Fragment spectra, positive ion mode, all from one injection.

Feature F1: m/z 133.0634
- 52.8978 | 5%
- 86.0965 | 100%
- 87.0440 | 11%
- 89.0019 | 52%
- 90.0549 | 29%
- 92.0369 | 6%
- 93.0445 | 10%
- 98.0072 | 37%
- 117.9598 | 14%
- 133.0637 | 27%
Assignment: By mass alone: 93.0445 C5H5N2+, 86.0965 C5H12N+. Eluted at 10.4 min.

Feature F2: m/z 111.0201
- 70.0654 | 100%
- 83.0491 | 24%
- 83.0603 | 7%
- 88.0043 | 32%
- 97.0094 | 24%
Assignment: Unknown. Eluted at 10.4 min.

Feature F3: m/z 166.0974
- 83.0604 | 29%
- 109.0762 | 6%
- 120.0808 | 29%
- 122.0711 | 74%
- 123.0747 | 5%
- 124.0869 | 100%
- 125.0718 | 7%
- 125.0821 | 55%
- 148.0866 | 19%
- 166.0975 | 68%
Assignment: Likely formula C8H11N3O ([M+H]+, ion C8H12N3O+). Eluted at 10.7 min.
Peak formulas, by exact mass: 83.0604 C4H7N2+ (loss of C4H5NO) | 109.0762 C6H9N2+ (loss of C2H3NO) | 122.0711 C6H8N3+ (loss of C2H4O) | 124.0869 C6H10N3+ (loss of C2H2O) | 148.0866 C8H10N3+ (loss of H2O) | 166.0975 precursor
Ranked candidates for C8H11N3O [M+H]+: N-[(2-methylpyrimidin-4-yl)methyl]acetamide, CC(=O)NCc1ccnc(C)n1, p=0.05 | CC(=O)Cc1cnc(C)nc1N (in silico), p=0.05 | Cc1ncc(CCC=O)c(N)n1 (in silico), p=0.03 | not listed, p=0.87

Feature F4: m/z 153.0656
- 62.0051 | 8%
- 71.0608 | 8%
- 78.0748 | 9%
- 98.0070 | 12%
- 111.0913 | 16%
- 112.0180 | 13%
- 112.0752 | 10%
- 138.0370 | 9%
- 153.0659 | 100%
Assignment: Best ion formula, uncertain: C7H9N2O2+. Eluted at 11.0 min.

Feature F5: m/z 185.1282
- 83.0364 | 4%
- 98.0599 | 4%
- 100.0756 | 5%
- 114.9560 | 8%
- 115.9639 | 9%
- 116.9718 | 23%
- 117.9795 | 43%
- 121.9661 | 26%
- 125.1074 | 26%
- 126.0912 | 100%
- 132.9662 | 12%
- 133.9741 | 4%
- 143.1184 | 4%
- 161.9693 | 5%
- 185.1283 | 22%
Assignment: [M+H]+ of C9H16N2O2; best candidate, uncertain: N-[3-(2-oxopyrrolidin-1-yl)propyl]acetamide, CC(=O)NCCCN1CCCC1=O. Class: Pyrrolidines. Eluted at 10.9 min.
Peak formulas, by exact mass: 100.0756 C5H10NO+ (loss of C4H7NO) | 125.1074 C7H13N2+ (loss of C2H4O2) | 126.0912 C7H12NO+ (loss of C2H5NO) | 143.1184 C7H15N2O+ (loss of C2H2O) | 185.1283 precursor
Ranked candidates for C9H16N2O2 [M+H]+: N-[3-(2-oxopyrrolidin-1-yl)propyl]acetamide, CC(=O)NCCCN1CCCC1=O, p=0.69 | not listed, p=0.31

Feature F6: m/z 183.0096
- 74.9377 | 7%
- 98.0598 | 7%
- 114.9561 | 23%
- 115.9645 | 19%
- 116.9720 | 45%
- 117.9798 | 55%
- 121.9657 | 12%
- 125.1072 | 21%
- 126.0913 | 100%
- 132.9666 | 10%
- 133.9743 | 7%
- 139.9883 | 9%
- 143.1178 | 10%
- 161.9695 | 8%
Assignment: Likely inorganic or metal-containing ion. Eluted at 10.5 min.

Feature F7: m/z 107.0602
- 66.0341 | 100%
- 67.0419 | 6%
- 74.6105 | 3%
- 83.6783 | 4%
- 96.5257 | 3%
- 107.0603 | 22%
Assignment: The ion is C6H7N2+. Eluted at 10.7 min.
Peak formulas, by exact mass: 66.0341 C4H4N+ (loss of C2H3N) | 107.0603 precursor

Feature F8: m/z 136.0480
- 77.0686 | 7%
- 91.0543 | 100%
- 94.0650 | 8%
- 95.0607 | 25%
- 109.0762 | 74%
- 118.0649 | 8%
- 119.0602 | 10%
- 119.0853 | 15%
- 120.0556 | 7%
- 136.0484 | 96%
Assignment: The ion is C4H7N3NaO+. This ion alone may not settle the call. Eluted at 10.3 min.

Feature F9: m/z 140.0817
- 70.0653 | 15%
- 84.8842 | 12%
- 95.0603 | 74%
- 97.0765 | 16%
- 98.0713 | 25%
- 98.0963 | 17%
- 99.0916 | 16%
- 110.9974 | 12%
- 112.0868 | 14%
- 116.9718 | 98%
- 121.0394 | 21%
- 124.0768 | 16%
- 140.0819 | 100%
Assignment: Likely formula C6H9N3O ([M+H]+, ion C6H10N3O+). Eluted at 10.3 min.

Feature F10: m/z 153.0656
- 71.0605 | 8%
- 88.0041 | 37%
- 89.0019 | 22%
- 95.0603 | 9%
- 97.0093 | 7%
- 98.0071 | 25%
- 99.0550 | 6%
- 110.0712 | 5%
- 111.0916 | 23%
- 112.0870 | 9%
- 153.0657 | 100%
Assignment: The ion is C7H9N2O2+. This scan alone may not settle the call. Eluted at 10.5 min.

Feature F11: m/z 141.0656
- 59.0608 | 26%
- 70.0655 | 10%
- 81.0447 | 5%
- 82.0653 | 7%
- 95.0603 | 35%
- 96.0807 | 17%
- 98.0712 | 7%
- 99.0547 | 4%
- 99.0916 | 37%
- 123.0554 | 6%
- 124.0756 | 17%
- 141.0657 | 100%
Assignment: Likely formula C6H8N2O2 ([M+H]+, ion C6H9N2O2+). Eluted at 11.0 min.
Peak formulas, by exact mass: 59.0608 C2H7N2+ (loss of C4H2O2) | 70.0655 C4H8N+ (loss of C2HNO2) | 81.0447 C4H5N2+ (loss of C2H4O2) | 82.0653 C5H8N+ (loss of CHNO2) | 95.0603 C5H7N2+ (loss of CH2O2) | 99.0547 C4H7N2O+ (loss of C2H2O) | 123.0554 C6H7N2O+ (loss of H2O) | 141.0657 precursor
Ranked candidates for C6H8N2O2 [M+H]+: Methylimidazoleacetic acid, Cn1cnc(CC(=O)O)c1, p=0.45 | imidazole propionate, O=C(O)CCc1c[nH]cn1, p=0.08 | not listed, p=0.47

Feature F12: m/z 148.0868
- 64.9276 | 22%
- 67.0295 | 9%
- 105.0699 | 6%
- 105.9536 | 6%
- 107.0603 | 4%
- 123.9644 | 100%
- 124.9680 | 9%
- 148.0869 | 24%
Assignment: Best ion formula, uncertain: C8H10N3+. Much of the strong signal is not assigned to this ion. Eluted at 10.4 min.

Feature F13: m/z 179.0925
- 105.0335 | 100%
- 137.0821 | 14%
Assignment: Best ion formula, uncertain: C8H11N4O+. Eluted at 10.6 min.
Peak formulas, by exact mass: 137.0821 C6H9N4+ (loss of C2H2O)

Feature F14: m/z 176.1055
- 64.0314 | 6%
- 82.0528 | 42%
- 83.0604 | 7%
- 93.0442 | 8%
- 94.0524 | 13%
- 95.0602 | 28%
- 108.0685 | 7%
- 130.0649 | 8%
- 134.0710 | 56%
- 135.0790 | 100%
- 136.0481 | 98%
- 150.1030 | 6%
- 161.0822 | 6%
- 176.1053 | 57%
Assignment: By mass alone: 134.0710 C7H8N3+, 130.0649 C9H8N+. Eluted at 10.5 min.

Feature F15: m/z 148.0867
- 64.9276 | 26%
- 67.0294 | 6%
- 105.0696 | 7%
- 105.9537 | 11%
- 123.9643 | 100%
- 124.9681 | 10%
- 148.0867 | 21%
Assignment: Best ion formula, uncertain: C8H10N3+. Much of the strong signal is not assigned to this ion. Eluted at 10.9 min.

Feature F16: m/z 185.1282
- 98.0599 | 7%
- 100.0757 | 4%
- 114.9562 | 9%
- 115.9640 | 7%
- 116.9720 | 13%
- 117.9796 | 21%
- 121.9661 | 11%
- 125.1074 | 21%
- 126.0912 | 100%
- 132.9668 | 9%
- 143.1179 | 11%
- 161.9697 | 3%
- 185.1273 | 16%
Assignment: [M+H]+ of C9H16N2O2; best candidate, uncertain: N-[3-(2-oxopyrrolidin-1-yl)propyl]acetamide, CC(=O)NCCCN1CCCC1=O. Class: Pyrrolidines. Eluted at 10.3 min.
Peak formulas, by exact mass: 98.0599 C5H8NO+ (loss of C4H9NO) | 125.1074 C7H13N2+ (loss of C2H4O2) | 126.0912 C7H12NO+ (loss of C2H5NO) | 143.1179 C7H15N2O+ (loss of C2H2O) | 185.1273 precursor
Ranked candidates for C9H16N2O2 [M+H]+: N-[3-(2-oxopyrrolidin-1-yl)propyl]acetamide, CC(=O)NCCCN1CCCC1=O, p=0.69 | not listed, p=0.31

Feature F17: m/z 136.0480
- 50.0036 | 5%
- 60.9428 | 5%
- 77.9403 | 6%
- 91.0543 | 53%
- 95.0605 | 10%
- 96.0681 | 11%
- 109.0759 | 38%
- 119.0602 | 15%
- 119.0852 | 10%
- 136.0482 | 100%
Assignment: The ion is C4H7N3NaO+. This ion alone may not settle the call. Eluted at 10.8 min.

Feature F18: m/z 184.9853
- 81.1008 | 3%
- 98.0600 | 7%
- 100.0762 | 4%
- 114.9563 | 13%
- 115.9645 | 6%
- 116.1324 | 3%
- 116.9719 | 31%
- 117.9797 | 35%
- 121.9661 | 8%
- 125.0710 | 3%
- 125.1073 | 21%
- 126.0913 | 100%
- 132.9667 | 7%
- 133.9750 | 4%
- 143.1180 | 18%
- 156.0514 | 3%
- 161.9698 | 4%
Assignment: Likely inorganic or metal-containing ion. Eluted at 11.0 min.

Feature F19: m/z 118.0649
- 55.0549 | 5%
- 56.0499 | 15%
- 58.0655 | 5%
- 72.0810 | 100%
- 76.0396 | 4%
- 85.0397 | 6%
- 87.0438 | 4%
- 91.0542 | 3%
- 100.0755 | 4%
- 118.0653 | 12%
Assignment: The ion is C8H8N+. Much of the strong signal is not assigned to this ion. Eluted at 10.8 min.

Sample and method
Organism: Homo sapiens
Acquired on: Q Exactive
Material: urine
Clinical group: no diabetes, overweight
Method: C18 RP-UHPLC, positive mode, Q Exactive
Title: IIN - Seed Urine Data
Tags: Urine, Diabetes, Human
